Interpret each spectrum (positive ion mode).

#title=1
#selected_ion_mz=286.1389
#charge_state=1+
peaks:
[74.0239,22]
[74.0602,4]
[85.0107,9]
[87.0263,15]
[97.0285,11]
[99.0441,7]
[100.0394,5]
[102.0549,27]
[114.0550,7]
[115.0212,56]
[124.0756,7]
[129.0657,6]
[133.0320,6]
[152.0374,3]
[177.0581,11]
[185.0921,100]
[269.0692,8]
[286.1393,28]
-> Tentative composition C12H20N3O5+. This ion alone may not settle the call. RT 1.1 min.
Peak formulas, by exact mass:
  74.0239: C2H4NO2+
  74.0602: C3H8NO+
  97.0285: C5H5O2+
  99.0441: C5H7O2+
  100.0394: C4H6NO2+
  102.0549: C4H8NO2+
  114.0550: C5H8NO2+
  124.0756: C7H10NO+
  129.0657: C5H9N2O2+
  185.0921: C8H13N2O3+
  286.1393: precursor

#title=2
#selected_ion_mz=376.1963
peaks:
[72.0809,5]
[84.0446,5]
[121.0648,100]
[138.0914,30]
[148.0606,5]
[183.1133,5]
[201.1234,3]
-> Small ions: 138.0914 C8H12NO+, 121.0648 C8H9O+. Formula candidates: C17H30NO8+ (83% of fragment height). Top candidate: [M+NH4]+ of C17H26O8. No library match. RT 1.8 min.

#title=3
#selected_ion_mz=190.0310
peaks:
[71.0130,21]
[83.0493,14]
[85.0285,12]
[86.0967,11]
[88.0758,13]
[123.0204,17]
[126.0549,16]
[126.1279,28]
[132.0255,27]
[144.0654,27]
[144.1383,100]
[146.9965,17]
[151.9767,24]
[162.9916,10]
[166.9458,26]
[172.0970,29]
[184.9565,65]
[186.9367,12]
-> Formula: undetermined. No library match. RT 2.8 min.

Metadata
Sample origin: Solanum lycopersicum
Mass spectrometer: Q Exactive
Run details: method: Scherzo column, positive ESI, Q Exactive; material: Leaves; extract: methanol-water (1:1)
Data set: Tomato Endophyte Positive Mode
Tags: Tomato, Endophyte
MassIVE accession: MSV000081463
